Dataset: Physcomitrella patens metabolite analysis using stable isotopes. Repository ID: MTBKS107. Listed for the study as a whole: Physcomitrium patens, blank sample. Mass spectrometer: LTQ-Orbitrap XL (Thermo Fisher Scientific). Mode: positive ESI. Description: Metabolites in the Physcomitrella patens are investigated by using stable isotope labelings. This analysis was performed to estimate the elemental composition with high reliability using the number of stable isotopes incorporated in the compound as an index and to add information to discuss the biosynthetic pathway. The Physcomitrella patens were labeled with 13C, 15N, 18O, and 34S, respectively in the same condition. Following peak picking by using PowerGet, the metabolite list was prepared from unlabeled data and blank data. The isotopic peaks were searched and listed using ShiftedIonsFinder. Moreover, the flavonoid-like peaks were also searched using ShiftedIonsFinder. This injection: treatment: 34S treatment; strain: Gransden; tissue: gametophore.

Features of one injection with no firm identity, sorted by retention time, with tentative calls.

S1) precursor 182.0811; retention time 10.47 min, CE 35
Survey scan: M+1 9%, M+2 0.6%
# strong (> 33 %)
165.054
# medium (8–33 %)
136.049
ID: Composition C9H12NO3+; not identified further. Confidence 0.98.
Peaks: m/z 165.054 C9H9O3+ loss of NH3

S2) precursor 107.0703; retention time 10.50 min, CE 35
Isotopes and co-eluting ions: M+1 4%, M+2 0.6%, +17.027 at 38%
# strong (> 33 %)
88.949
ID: Best ion formula, uncertain: C4H11O3+. This scan alone may not settle the call. Much of the strong signal is not assigned to this ion.

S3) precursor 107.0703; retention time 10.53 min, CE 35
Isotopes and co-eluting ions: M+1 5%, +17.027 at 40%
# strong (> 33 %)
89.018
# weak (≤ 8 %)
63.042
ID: Best ion formula, uncertain: C4H11O3+. This scan alone may not settle the call. Much of the strong signal is not assigned to this ion.

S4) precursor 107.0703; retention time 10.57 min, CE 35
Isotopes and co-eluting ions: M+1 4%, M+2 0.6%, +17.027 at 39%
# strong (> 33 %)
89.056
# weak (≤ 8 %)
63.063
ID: Composition C4H11O3+; not identified further.

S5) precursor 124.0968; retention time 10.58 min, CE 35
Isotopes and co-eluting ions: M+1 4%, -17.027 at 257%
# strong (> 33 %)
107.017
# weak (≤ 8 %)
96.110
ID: Composition C4H14NO3+; not identified further. Another ion of the same compound would help confirm this. Much of the strong signal is not assigned to this ion.

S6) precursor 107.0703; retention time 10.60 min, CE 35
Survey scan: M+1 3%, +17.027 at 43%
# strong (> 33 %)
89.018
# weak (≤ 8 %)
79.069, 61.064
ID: Best ion formula, uncertain: C4H11O3+. Much of the strong signal is not assigned to this ion.

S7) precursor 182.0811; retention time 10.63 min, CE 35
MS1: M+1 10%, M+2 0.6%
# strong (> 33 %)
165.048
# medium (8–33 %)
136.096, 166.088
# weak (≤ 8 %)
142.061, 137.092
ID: Composition C9H12NO3+; not identified further. This scan alone may not settle the call. Much of the strong signal is not assigned to this ion.

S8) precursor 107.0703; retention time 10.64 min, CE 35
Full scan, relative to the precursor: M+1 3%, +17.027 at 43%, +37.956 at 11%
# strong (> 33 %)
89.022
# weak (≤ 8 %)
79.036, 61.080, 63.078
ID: Best ion formula, uncertain: C4H11O3+. Much of the strong signal is not assigned to this ion.

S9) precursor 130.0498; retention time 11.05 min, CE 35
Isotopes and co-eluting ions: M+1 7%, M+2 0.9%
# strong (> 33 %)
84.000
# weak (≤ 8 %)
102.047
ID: Best ion formula, uncertain: C5H8NO3+. This scan alone may not settle the call. Much of the strong signal is not assigned to this ion.

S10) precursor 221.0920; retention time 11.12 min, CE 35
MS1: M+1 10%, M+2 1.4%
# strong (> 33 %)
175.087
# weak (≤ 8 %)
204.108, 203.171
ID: Best ion formula, uncertain: C11H13N2O3+. Confidence 0.77.
Peaks: m/z 175.087 C10H11N2O+ loss of CH2O2

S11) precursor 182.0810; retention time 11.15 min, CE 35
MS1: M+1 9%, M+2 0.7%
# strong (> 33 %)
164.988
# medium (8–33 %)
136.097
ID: Composition C9H12NO3+; not identified further. This scan alone may not settle the call. Much of the strong signal is not assigned to this ion.

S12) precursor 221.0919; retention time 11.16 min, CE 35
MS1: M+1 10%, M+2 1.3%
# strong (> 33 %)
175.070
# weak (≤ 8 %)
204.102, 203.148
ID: Best ion formula, uncertain: C11H13N2O3+. This scan alone may not settle the call. Much of the strong signal is not assigned to this ion.

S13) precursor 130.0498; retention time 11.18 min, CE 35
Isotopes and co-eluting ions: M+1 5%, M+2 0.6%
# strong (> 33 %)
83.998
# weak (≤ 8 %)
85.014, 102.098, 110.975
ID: Best ion formula, uncertain: C5H8NO3+. This scan alone may not settle the call. Much of the strong signal is not assigned to this ion.

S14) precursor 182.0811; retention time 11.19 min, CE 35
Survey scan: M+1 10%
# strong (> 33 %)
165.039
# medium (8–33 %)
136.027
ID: Composition C9H12NO3+; not identified further. This scan alone may not settle the call. Much of the strong signal is not assigned to this ion.

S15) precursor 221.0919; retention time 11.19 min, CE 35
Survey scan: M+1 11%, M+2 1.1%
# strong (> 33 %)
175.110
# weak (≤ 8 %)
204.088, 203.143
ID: Best ion formula, uncertain: C11H13N2O3+. This scan alone may not settle the call. Much of the strong signal is not assigned to this ion.

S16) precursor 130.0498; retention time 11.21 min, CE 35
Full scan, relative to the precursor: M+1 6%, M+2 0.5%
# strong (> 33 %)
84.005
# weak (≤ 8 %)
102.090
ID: Best ion formula, uncertain: C5H8NO3+. This scan alone may not settle the call. Much of the strong signal is not assigned to this ion.

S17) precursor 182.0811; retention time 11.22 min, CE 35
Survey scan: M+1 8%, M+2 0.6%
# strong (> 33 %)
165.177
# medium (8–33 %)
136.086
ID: Composition C9H12NO3+; not identified further. This scan alone may not settle the call. Much of the strong signal is not assigned to this ion.

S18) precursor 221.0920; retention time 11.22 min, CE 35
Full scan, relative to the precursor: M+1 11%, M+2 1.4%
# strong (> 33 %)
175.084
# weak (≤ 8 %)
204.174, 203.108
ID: Best ion formula, uncertain: C11H13N2O3+. This scan alone may not settle the call.

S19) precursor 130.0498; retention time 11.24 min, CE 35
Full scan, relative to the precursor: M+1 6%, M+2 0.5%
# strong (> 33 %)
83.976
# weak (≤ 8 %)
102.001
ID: Best ion formula, uncertain: C5H8NO3+. This scan alone may not settle the call. Much of the strong signal is not assigned to this ion.

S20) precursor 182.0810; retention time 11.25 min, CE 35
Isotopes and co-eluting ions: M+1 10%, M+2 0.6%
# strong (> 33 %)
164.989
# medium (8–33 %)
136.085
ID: Composition C9H12NO3+; not identified further. This scan alone may not settle the call. Much of the strong signal is not assigned to this ion.

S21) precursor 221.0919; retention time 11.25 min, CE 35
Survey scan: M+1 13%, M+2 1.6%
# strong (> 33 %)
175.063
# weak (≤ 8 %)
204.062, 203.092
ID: Best ion formula, uncertain: C11H13N2O3+. This scan alone may not settle the call. Confidence 0.76.

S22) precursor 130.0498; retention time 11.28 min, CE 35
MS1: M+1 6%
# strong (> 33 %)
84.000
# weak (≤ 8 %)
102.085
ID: Best ion formula, uncertain: C5H8NO3+. This scan alone may not settle the call. Much of the strong signal is not assigned to this ion.

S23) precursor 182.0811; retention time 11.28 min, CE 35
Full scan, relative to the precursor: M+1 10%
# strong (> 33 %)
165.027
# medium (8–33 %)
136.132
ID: Composition C9H12NO3+; not identified further. This scan alone may not settle the call. Much of the strong signal is not assigned to this ion.

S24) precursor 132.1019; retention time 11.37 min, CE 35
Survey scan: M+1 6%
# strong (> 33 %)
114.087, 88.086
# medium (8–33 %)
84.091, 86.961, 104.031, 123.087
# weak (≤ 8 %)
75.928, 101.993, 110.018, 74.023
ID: Best ion formula, uncertain: C6H14NO2+. Much of the strong signal is not assigned to this ion.

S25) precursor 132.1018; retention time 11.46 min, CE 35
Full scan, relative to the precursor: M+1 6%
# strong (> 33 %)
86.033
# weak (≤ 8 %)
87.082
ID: Best ion formula, uncertain: C6H14NO2+. This scan alone may not settle the call. Much of the strong signal is not assigned to this ion.

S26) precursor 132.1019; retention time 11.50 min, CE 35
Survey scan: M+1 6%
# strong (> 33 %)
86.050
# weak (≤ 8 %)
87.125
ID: Best ion formula, uncertain: C6H14NO2+. This scan alone may not settle the call. Much of the strong signal is not assigned to this ion.

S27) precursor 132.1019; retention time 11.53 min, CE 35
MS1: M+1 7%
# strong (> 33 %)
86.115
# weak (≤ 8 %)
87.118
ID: Best ion formula, uncertain: C6H14NO2+. This scan alone may not settle the call. Much of the strong signal is not assigned to this ion.

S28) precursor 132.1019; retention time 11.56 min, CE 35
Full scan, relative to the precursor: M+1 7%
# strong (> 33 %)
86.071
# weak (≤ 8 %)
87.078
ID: Best ion formula, uncertain: C6H14NO2+. This scan alone may not settle the call. Confidence 0.81.

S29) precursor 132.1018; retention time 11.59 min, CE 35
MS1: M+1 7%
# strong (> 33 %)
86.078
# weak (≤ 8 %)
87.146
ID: Best ion formula, uncertain: C6H14NO2+. This scan alone may not settle the call. Much of the strong signal is not assigned to this ion.

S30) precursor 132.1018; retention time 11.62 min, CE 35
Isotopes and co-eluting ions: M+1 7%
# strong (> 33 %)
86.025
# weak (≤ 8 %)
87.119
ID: Best ion formula, uncertain: C6H14NO2+. Much of the strong signal is not assigned to this ion.

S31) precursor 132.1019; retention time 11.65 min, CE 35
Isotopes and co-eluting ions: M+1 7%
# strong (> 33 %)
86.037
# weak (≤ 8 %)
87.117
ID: Best ion formula, uncertain: C6H14NO2+. This scan alone may not settle the call. Confidence 0.90.

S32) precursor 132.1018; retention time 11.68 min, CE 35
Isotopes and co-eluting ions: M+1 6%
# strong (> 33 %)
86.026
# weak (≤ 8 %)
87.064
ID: Best ion formula, uncertain: C6H14NO2+. This scan alone may not settle the call. Much of the strong signal is not assigned to this ion.

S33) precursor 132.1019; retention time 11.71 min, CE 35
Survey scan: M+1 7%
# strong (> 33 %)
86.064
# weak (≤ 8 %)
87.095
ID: Best ion formula, uncertain: C6H14NO2+. This scan alone may not settle the call. Much of the strong signal is not assigned to this ion.

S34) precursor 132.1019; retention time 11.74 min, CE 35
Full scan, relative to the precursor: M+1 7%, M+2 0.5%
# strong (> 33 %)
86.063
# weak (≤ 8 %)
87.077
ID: Best ion formula, uncertain: C6H14NO2+. This scan alone may not settle the call. Much of the strong signal is not assigned to this ion.
